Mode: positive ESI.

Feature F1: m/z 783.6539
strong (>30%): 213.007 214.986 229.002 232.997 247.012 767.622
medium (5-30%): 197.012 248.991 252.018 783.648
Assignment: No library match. Formula: undetermined. Retention time: 824 s.

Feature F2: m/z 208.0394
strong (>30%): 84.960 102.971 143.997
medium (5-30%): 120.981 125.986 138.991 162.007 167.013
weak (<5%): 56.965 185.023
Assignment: Reads as calcium adduct ion (CaC7H10N3O2+). Retention time: 837 s.

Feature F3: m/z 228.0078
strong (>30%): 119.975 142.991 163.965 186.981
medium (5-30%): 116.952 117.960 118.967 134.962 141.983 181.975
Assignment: Reads as inorganic or metal-containing ion. Retention time: 838 s.

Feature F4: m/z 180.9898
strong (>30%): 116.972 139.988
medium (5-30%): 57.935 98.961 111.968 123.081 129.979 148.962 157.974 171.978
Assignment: Reads as inorganic or metal-containing ion. Retention time: 843 s.

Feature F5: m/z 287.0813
strong (>30%): 177.067 [C7H14O3P+ from *CC1(CC)COP(C)(=O)OC1] 287.081 [C9H21O6P2+ precursor]
medium (5-30%): 81.070 [C6H9+] 97.005 [CH6O3P+] 99.081 [C6H11O+]
weak (<5%): 101.060 109.065 111.021 [C2H8O3P+] 135.020 [C4H8O3P+] 226.217
Assignment: [M+H]+ of C9H20O6P2, probably CCC1(COP(C)(=O)OC)COP(C)(=O)OC1. Class: Organooxygen compounds. Retention time: 837 s.
Chance of each structure for C9H20O6P2 [M+H]+: CCC1(COP(C)(=O)OC)COP(C)(=O)OC1 (0.76) | something else (0.24)

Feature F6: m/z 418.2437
strong (>30%): 97.065 [C6H9O+] 99.044 [C5H7O2+] 101.060 [C5H9O2+] 109.065 [C7H9O+] 111.081 [C7H11O+] 113.060 [C6H9O2+] 115.076 [C6H11O2+] 123.081 137.096 169.086 [C9H13O3+]
Assignment: Best ion formula, uncertain: C20H36NO8+. Retention time: 814 s.

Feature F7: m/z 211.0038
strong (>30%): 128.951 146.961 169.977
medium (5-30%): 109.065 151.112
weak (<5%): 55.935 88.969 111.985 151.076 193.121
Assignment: Reads as iron adduct ion (FeC6H9N3O2+). Retention time: 840 s.

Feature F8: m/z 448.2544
strong (>30%): 97.065 [C6H9O+] 99.044 [C5H7O2+] 101.060 [C5H9O2+] 109.065 [C7H9O+] 113.060 [C6H9O2+] 115.076 [C6H11O2+] 123.081 169.086 [C9H13O3+]
medium (5-30%): 95.086 [C7H11+] 111.081 [C7H11O+]
Assignment: Best ion formula, uncertain: C21H38NO9+. This ion alone may not settle the call. Retention time: 825 s.

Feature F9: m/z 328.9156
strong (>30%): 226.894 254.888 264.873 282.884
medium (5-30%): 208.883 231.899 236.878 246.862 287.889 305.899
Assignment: Reads as inorganic or metal-containing ion. Retention time: 842 s.

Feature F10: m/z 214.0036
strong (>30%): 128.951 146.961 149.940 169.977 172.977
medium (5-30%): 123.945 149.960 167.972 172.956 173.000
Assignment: Reads as inorganic or metal-containing ion. Retention time: 839 s.

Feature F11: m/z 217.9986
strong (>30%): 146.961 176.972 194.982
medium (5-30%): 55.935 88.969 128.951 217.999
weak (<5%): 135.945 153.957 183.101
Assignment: Reads as inorganic or metal-containing ion. Retention time: 860 s.

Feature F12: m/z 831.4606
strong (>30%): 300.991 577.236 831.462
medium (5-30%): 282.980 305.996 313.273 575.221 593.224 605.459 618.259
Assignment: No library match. Formula: undetermined. Retention time: 836 s.

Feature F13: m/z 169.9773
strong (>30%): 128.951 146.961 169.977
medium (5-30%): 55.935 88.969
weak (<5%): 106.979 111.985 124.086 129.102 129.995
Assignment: Reads as inorganic or metal-containing ion. Retention time: 838 s.

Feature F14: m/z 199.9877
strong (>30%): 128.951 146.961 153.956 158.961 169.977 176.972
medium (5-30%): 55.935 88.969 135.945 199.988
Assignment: Reads as inorganic or metal-containing ion. Retention time: 841 s.

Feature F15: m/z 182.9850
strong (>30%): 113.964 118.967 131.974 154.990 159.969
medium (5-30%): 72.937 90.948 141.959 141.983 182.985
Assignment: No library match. Formula: undetermined. Neutral losses: CO to 154.990. Retention time: 840 s.

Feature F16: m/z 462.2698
strong (>30%): 95.086 97.065 99.044 101.060 109.065 111.081 113.060 115.075 123.081 169.086
Assignment: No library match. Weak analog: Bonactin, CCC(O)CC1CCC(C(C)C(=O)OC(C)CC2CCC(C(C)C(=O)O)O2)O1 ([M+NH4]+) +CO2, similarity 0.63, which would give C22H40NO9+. Tentative formulas, best first: C22H40NO9+ (score 0.75, explains 100%); C26H40NO4S+ (score 0.11, explains 100%). The first would be C22H36O9 as [M+NH4]+. Under C22H40NO9+: fragments: 169.086 C9H13O3+, 115.075 C6H11O2+, 113.060 C6H9O2+, 111.081 C7H11O+, 109.065 C7H9O+, 101.060 C5H9O2+, 99.044 C5H7O2+, 97.065 C6H9O+, 95.086 C7H11+. Retention time: 805 s.

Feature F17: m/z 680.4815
strong (>30%): 439.203 [C26H32O4P+] 495.265 [C30H40O4P+] 551.328 [C34H48O4P+] 607.391 [C38H56O4P+ (C4H11N lost)] 663.454 [C42H64O4P+ (NH3 lost)]
medium (5-30%): 57.070 [C4H9+ from *C(C)(C)C] 97.065 [C6H9O+] 123.081 327.078 [C18H16O4P+] 383.141 [C22H24O4P+]
Assignment: [M+NH4]+ of C42H63O4P, probably Tris(2,4-di-tert-butylphenyl)phosphate, CC(C)(C)c1ccc(OP(=O)(Oc2ccc(C(C)(C)C)cc2C(C)(C)C)Oc2ccc(C(C)(C)C)cc2C(C)(C)C)c(C(C)(C)C)c1. Class: Organic phosphoric acids and derivatives. Retention time: 820 s.
Chance of each structure for C42H63O4P [M+NH4]+: Tris(2,4-di-tert-butylphenyl)phosphate, CC(C)(C)c1ccc(OP(=O)(Oc2ccc(C(C)(C)C)cc2C(C)(C)C)Oc2ccc(C(C)(C)C)cc2C(C)(C)C)c(C(C)(C)C)c1 (0.82) | something else (0.18)

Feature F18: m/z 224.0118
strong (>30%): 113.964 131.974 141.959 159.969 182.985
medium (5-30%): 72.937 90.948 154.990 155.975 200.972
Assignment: Reads as inorganic or metal-containing ion. Retention time: 840 s.

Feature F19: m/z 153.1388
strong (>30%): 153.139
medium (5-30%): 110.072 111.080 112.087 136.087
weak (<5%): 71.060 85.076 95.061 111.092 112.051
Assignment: Best ion formula, uncertain: C9H17N2+. Retention time: 828 s.

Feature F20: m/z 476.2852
strong (>30%): 95.086 [C7H11+] 97.065 [C6H9O+] 99.044 [C5H7O2+] 101.060 [C5H9O2+] 109.065 [C7H9O+] 111.081 [C7H11O+] 113.060 [C6H9O2+] 115.076 [C6H11O2+] 123.081 169.086 [C9H13O3+]
Assignment: Best ion formula, uncertain: C23H42NO9+. Retention time: 819 s.

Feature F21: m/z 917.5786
strong (>30%): 503.244 565.245 [C33H33N4O5+] 579.260 [C34H35N4O5+] 639.282 [C36H39N4O7+]
medium (5-30%): 465.228 521.254 552.273 580.267 607.255 [C35H35N4O6+] 885.553 [C55H73N4O6+ (CH4O lost)]
Assignment: Best ion formula, uncertain: C56H77N4O7+. Retention time: 818 s.
Chance of each structure for C56H76N4O7 [M+H]+: C=Cc1c(C)c2cc3nc(c4c5nc(cc6[nH]c(cc1[nH]2)c(C)c6CC)C(C)=C5C(=O)OC4(OC)C(=O)OC)C(CCC(=O)OCC=C(C)CCCC(C)CCCC(C)CCCC(C)C)C3C (0.14) | C=Cc1c2[nH]c(c1C)C=C1N=C(C(=C(O)C(=O)OC)C3=NC(=CC4=NC(=C2)C(C)=C4CC)C(C)=C3C(=O)OC)C(CCC(=O)OCC=C(C)CCCC(C)CCCC(C)CCCC(C)C)C1C (0.04) | something else (0.82)

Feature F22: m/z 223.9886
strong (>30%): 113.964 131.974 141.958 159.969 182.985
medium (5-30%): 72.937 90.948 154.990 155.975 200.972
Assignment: Reads as inorganic or metal-containing ion. Retention time: 841 s.

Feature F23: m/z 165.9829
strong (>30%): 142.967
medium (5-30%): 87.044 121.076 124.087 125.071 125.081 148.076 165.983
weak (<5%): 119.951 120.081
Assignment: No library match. Formula: undetermined. Retention time: 842 s.

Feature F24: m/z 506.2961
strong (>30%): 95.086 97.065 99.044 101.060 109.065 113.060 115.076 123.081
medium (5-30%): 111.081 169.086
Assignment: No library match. Tentative formulas, best first: C24H44NO10+ (score 0.77, explains 100%). The first would be C24H40O10 as [M+NH4]+. Under C24H44NO10+: peaks explained: 169.086 C9H13O3+, 115.076 C6H11O2+, 113.060 C6H9O2+, 111.081 C7H11O+, 109.065 C7H9O+, 101.060 C5H9O2+, 99.044 C5H7O2+, 97.065 C6H9O+, 95.086 C7H11+. Retention time: 816 s.

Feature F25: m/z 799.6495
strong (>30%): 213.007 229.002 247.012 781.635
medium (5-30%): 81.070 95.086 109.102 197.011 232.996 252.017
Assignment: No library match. Formula: undetermined. Fragments with one fitting formula: 109.102 C8H13+, 95.086 C7H11+, 81.070 C6H9+. Retention time: 824 s.

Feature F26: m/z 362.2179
strong (>30%): 97.065 [C6H9O+] 99.044 [C5H7O2+] 101.060 [C5H9O2+] 109.065 [C7H9O+] 111.081 [C7H11O+] 113.060 [C6H9O2+] 115.076 [C6H11O2+] 123.081 169.086 [C9H13O3+]
medium (5-30%): 125.060 [C7H9O2+]
Assignment: C17H32NO7+; most likely C17H28O7 as [M+NH4]+. No structure assigned. Retention time: 823 s.

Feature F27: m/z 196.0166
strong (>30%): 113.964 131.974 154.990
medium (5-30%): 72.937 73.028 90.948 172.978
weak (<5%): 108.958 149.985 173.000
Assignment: Reads as inorganic or metal-containing ion. Retention time: 844 s.

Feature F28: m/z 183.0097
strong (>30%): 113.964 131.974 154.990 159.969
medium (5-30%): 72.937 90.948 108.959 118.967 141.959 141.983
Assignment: Reads as inorganic or metal-containing ion. Retention time: 841 s.

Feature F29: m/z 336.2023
strong (>30%): 97.065 [C6H9O+] 99.044 [C5H7O2+] 101.060 [C5H9O2+] 109.065 [C7H9O+] 115.076 [C6H11O2+] 123.081 169.086 [C9H13O3+]
medium (5-30%): 95.086 [C7H11+] 111.044 [C6H7O2+] 125.060 [C7H9O2+]
Assignment: C15H30NO7+; most likely C15H26O7 as [M+NH4]+. No structure assigned. Retention time: 802 s.

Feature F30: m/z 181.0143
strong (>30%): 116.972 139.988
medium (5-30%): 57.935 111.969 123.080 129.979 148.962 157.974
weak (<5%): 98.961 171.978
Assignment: Reads as inorganic or metal-containing ion. Retention time: 846 s.

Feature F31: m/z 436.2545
strong (>30%): 97.065 [C6H9O+] 99.044 [C5H7O2+] 101.060 [C5H9O2+] 111.081 [C7H11O+] 113.060 [C6H9O2+] 115.076 [C6H11O2+] 123.081
medium (5-30%): 55.055 [C4H7+] 57.034 [C3H5O+] 95.086 [C7H11+]
Assignment: C20H38NO9+; most likely C20H34O9 as [M+NH4]+. No structure assigned. Retention time: 825 s.

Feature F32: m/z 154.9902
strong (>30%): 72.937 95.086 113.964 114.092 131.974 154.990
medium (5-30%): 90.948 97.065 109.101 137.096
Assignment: Reads as iron adduct ion (FeC4H7N2O+). Retention time: 838 s.

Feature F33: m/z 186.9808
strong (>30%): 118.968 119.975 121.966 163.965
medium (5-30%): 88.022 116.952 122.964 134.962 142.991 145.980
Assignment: Reads as inorganic or metal-containing ion. Retention time: 840 s.

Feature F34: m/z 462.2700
strong (>30%): 95.086 97.065 99.044 101.060 109.065 113.060 115.076 123.081 169.086
medium (5-30%): 111.081
Assignment: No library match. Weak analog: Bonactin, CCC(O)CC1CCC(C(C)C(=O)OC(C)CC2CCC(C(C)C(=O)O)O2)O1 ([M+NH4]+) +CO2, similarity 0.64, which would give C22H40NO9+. Tentative formulas, best first: C22H40NO9+ (score 0.80, explains 100%). The first would be C22H36O9 as [M+NH4]+. Under C22H40NO9+: fragment formulas: 169.086 C9H13O3+, 115.076 C6H11O2+, 113.060 C6H9O2+, 111.081 C7H11O+, 109.065 C7H9O+, 101.060 C5H9O2+, 99.044 C5H7O2+, 97.065 C6H9O+, 95.086 C7H11+. Retention time: 830 s.

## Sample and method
Acquired on: Q Exactive
Run type: blank
Method: positive mode, Q Exactive, MS2 DDA
Title: DOM LCMS Interlab Ring Trial - Lab 2
Accession: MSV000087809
